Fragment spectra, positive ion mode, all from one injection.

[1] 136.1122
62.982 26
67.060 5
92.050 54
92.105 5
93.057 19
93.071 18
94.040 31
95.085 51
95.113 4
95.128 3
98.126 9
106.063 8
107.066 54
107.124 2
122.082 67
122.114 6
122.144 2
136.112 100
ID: The ion is C9H14N+. Eluted at 1105 s.

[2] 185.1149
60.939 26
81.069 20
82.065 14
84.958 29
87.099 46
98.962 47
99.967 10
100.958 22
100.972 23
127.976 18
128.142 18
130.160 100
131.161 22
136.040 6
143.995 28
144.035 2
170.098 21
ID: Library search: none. Formula: undetermined. Eluted at 1084 s.

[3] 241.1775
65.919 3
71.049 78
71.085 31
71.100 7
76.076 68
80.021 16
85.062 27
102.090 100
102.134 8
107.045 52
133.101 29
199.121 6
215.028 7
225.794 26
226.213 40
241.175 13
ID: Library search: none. Formula: undetermined. Small ions: 76.076 C3H10NO+, 71.085 C5H11+. Eluted at 1084 s.

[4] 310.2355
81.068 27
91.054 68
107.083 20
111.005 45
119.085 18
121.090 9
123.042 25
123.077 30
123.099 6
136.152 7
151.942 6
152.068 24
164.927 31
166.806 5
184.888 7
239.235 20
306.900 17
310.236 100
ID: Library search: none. Formula: undetermined. Small ions: 119.085 C9H11+, 91.054 C7H7+. Possible markers: 91.054 (benzyl or tropylium). Eluted at 1111 s.

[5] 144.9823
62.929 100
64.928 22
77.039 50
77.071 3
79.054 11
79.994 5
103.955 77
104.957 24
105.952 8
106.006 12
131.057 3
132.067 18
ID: Likely inorganic or metal-containing ion. Estimated probability 0.80. Eluted at 1116 s.

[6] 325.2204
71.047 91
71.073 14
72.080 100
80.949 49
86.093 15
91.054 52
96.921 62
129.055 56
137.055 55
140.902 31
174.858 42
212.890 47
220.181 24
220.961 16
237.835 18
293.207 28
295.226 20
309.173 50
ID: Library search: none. Formula: undetermined. Small ions: 91.054 C7H7+. Possible markers: 91.054 (benzyl or tropylium). Eluted at 1101 s.

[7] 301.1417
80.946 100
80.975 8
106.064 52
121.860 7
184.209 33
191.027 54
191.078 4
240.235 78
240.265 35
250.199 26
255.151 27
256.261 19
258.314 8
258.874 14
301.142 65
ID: Tentative composition C16H22NaO4+. This scan alone may not settle the call. Some main peaks are unassigned, so the spectrum may be mixed. Eluted at 1125 s.

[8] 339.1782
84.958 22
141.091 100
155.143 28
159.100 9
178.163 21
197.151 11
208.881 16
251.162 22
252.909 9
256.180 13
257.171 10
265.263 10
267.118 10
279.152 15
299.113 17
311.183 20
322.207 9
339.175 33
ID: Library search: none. Formula: undetermined. Losses from the precursor: CO to 311.183. Small ions: 141.091 C8H13O2+. Eluted at 1089 s.

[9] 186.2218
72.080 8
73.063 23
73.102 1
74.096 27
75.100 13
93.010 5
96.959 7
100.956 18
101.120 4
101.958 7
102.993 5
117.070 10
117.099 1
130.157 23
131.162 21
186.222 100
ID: The ion is C12H28N+. Eluted at 1078 s.

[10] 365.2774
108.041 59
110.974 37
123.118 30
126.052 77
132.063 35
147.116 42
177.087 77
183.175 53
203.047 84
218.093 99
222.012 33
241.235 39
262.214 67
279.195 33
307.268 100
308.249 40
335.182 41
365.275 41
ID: Tentative composition C19H38N2NaO3+. Some main peaks are unassigned, so the spectrum may be mixed. Eluted at 1105 s.

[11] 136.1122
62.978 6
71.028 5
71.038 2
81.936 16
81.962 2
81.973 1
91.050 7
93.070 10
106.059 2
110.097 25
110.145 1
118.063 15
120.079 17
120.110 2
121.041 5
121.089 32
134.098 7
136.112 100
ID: The ion is C9H14N+. Eluted at 1075 s.

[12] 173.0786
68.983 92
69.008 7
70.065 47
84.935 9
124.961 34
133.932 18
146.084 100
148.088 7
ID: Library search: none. Formula: undetermined. Small ions: 70.065 C4H8N+. Possible markers: 70.065 (proline immonium). Eluted at 1116 s.

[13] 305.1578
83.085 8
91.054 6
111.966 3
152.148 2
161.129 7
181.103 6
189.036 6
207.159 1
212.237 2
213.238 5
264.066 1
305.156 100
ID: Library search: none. Formula: undetermined. Small ions: 91.054 C7H7+, 83.085 C6H11+. Possible markers: 91.054 (benzyl or tropylium). Eluted at 1086 s.

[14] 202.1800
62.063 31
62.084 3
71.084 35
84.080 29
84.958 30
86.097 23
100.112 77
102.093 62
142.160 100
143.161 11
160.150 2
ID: Tentative composition C11H24NO2+. This scan alone may not settle the call. Eluted at 1125 s.

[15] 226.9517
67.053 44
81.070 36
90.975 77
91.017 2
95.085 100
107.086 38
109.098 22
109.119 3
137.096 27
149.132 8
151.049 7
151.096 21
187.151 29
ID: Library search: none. Formula: undetermined. Eluted at 1079 s.

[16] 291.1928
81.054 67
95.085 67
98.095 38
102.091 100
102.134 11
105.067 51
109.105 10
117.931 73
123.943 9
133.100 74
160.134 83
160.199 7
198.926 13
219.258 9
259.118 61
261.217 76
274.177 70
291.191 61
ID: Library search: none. Formula: undetermined. Small ions: 160.134 C8H18NO2+, 95.085 C7H11+. Eluted at 1103 s.

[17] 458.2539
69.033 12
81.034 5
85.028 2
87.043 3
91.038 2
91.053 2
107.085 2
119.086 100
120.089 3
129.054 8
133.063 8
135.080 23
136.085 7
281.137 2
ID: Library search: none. Formula: undetermined. Small ions: 119.086 C9H11+, 81.034 C5H5O+. Eluted at 1070 s.

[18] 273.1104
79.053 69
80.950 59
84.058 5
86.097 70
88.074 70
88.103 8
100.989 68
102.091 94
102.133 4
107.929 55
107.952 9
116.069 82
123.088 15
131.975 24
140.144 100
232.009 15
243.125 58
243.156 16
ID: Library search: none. Tentative formulas, best first: C11H18ClN4O2+ (50% of fragment height). Small ions: 140.144 C9H18N+, 86.097 C5H12N+, 79.053 C6H7+. Possible markers: 86.097 (leucine or isoleucine immonium). Eluted at 1089 s.

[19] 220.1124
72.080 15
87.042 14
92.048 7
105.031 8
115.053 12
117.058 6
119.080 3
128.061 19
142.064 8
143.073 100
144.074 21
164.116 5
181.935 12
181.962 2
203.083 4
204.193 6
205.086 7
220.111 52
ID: Tentatively N-Phenyl-2-naphthylamine, c1ccc(Nc2ccc3ccccc3c2)cc1 or a related isomer (C16H13N, [M+H]+). This scan alone may not settle the call. Estimated probability 0.60. Eluted at 1127 s.
Possible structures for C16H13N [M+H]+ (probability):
  N-Phenyl-2-naphthylamine, c1ccc(Nc2ccc3ccccc3c2)cc1, p=39%
  N-Phenyl-1-naphthylamine, c1ccc(Nc2cccc3ccccc23)cc1, p=29%
  not listed, p=32%
Annotated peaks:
  115.053 C9H7+ (C7H7N lost)
  128.061 C10H8+•
  142.064 C10H8N+ (C6H6 lost)
  143.073 C10H9N+•
  220.111 C16H14N+ precursor

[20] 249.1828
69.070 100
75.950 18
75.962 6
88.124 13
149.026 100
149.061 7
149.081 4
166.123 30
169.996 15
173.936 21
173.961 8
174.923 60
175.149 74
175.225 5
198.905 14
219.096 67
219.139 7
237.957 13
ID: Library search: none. Formula: undetermined. Small ions: 69.070 C5H9+. Eluted at 1095 s.

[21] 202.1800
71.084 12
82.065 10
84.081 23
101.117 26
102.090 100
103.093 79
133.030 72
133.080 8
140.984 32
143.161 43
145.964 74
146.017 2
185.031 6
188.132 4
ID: Likely formula C11H23NO2 ([M+H]+, ion C11H24NO2+). Some main peaks are unassigned, so the spectrum may be mixed. Eluted at 1081 s.

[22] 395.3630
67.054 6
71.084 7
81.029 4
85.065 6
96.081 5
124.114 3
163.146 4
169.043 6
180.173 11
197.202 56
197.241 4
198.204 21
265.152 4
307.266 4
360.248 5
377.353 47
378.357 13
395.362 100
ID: The ion is C24H47N2O2+. This scan alone may not settle the call. Estimated probability 0.97. Eluted at 1119 s.
Annotated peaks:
  67.054 C5H7+
  85.065 C5H9O+
  96.081 C6H10N+
  197.202 C12H25N2+ (C12H22O2 lost)
  377.353 C24H45N2O+ (H2O lost)
  395.362 C24H47N2O2+ precursor

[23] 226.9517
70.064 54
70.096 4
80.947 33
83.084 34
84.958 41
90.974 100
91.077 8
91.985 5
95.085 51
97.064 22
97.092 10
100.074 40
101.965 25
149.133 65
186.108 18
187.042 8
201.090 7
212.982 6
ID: Likely inorganic or metal-containing ion. This scan alone may not settle the call. Estimated probability 0.77. Eluted at 1109 s.

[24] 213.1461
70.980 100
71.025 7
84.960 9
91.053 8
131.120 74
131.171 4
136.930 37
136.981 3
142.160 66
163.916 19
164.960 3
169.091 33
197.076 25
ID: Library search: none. Formula: undetermined. Eluted at 1068 s.

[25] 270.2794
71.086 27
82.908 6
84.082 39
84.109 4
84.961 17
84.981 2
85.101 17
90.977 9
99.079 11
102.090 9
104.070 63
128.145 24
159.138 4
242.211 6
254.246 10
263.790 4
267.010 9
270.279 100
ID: Tentative composition C17H36NO+. This scan alone may not settle the call. Eluted at 1076 s.

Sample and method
Species: Homo sapiens
Instrument: 6540 Q-TOF LC/MS
This injection: time: 16 h; material: MAIT cells (CD161+ TCR Va7.2+), intracellular extract; treatment: IL-12/IL-18 cytokines
Project: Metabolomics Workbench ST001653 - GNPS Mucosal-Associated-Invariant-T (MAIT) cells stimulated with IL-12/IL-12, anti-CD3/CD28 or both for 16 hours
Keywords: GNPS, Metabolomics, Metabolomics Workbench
